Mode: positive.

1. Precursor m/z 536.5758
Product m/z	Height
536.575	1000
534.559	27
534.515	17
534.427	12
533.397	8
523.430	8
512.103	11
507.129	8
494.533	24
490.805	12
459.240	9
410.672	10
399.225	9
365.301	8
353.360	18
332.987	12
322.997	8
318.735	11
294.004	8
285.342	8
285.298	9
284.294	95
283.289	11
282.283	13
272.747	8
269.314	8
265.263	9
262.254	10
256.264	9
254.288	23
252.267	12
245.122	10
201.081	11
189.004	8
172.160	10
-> Mass differences fit C3H6 to 494.533. Tentative composition C36H74NO+. This scan alone may not settle the call. Elutes at 12.8 min.
Chance of each structure for C36H73NO [M+H]+: 0.24 N-octadecyloctadecanamide, CCCCCCCCCCCCCCCCCCNC(=O)CCCCCCCCCCCCCCCCC; 0.06 16-methyl-N-(16-methylheptadecyl)heptadecanamide, CC(C)CCCCCCCCCCCCCCCNC(=O)CCCCCCCCCCCCCCC(C)C; 0.03 36-aminohexatriacontan-18-one, CCCCCCCCCCCCCCCCCC(=O)CCCCCCCCCCCCCCCCCCN; 0.67 other

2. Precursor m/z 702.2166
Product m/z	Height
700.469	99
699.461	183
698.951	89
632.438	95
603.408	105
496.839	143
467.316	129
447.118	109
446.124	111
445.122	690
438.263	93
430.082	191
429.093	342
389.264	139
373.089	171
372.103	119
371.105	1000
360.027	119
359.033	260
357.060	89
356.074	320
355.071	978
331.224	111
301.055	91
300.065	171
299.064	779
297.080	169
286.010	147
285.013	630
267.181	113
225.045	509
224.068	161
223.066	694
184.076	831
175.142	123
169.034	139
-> Reads as siloxane background ion. This scan alone may not settle the call. Elutes at 12.1 min.

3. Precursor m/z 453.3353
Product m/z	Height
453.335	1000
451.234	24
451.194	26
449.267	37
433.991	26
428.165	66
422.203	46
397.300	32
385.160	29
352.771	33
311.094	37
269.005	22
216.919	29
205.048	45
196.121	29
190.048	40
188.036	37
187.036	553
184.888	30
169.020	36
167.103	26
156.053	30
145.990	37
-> Tentative composition C30H45O3+. This scan alone may not settle the call. Elutes at 12.8 min.

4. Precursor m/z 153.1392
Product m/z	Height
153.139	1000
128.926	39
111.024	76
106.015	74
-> Tentative composition C9H17N2+. This scan alone may not settle the call. Elutes at 12.7 min.

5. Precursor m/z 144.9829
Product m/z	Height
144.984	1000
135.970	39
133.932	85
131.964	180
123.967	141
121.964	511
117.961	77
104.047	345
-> Tentative composition C2H7ClO3P+. This scan alone may not settle the call. Elutes at 12.4 min.

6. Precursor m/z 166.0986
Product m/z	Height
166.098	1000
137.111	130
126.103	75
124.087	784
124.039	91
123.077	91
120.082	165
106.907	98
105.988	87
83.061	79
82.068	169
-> Mass differences fit C2H2O to 124.087. Ion C8H12N3O+, likely [M+H]+ of C8H11N3O; structure open. This scan alone may not settle the call. Elutes at 12.4 min.
Chance of each structure for C8H11N3O [M+H]+: 0.17 N-(4,6-dimethylpyrimidin-2-yl)acetamide, CC(=O)Nc1nc(C)cc(C)n1; 0.83 other

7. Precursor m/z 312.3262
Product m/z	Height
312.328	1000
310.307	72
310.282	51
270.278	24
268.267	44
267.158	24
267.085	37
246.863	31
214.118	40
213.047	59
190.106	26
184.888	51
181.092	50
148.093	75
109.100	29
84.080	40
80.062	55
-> Mass differences fit C3H6 to 270.278. Tentative composition C20H42NO+. This scan alone may not settle the call. Elutes at 12.3 min.

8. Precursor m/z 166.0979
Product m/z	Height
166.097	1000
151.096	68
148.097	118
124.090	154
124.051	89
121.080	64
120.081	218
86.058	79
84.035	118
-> Mass differences fit C3H6 to 124.051. Composition C8H12N3O+; not identified further. This scan alone may not settle the call. Elutes at 12.1 min.

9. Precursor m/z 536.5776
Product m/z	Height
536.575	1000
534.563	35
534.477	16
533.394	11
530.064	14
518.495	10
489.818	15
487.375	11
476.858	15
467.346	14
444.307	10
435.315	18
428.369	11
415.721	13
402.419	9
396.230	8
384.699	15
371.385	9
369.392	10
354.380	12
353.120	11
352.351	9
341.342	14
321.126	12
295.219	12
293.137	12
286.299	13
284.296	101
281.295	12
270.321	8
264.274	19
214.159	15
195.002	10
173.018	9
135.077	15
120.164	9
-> Tentative composition C36H74NO+. Elutes at 12.3 min.

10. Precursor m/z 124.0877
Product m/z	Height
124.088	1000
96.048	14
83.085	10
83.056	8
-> Composition C6H10N3+; not identified further. This scan alone may not settle the call. Elutes at 12.7 min.

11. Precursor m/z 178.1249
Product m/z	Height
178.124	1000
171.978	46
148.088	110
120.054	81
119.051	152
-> Mass differences fit C3H9N to 119.051. Tentative composition C11H16NO+. Elutes at 12.8 min.

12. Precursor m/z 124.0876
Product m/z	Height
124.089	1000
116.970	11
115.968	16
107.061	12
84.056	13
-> Mass differences fit NH3 to 107.061. Ion C6H10N3+, likely [M+H]+ of C6H9N3; structure open. Elutes at 12.2 min.

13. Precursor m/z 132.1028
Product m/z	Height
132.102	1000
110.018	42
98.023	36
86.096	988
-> Mass differences fit CH2O2 to 86.096. [M+H]+ of C6H13NO2; a weak lead is Leucine, CC(C)CC(N)C(=O)O or something close to it. Class: Carboxylic acids and derivatives. This scan alone may not settle the call. Elutes at 12.7 min.
Chance of each structure for C6H13NO2 [M+H]+: 0.59 Leucine, CC(C)CC(N)C(=O)O; 0.05 Isoleucine, CCC(C)C(N)C(=O)O; 0.36 other

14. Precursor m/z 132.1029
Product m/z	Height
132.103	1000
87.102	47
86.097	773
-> Mass differences fit CH2O2 to 86.097. [M+H]+ of C6H13NO2; a weak lead is Leucine, CC(C)CC(N)C(=O)O or something close to it. Elutes at 12.1 min.
Chance of each structure for C6H13NO2 [M+H]+: 0.64 Leucine, CC(C)CC(N)C(=O)O; 0.06 Isoleucine, CCC(C)C(N)C(=O)O; 0.30 other

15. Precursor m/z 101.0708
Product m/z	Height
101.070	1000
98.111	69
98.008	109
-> Tentative composition C4H9N2O+. Elutes at 12.2 min.

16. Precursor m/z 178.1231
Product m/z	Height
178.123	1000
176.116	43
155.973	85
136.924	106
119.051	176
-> Mass differences fit C3H9N to 119.051. Tentative composition C11H16NO+. Elutes at 12.9 min.

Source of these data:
Organism or sample type: Mus musculus
Instrument: maXis
Run details: genotype: Cd8a knockout; antibiotics: none; time: 11 months; material: feces; health: CD8KO; extract: ethanol-water (9:1); method: reverse phase C18, ESI positive, maXis Impact HD; strain: C57Bl/6; treatment: normal chow diet
Study: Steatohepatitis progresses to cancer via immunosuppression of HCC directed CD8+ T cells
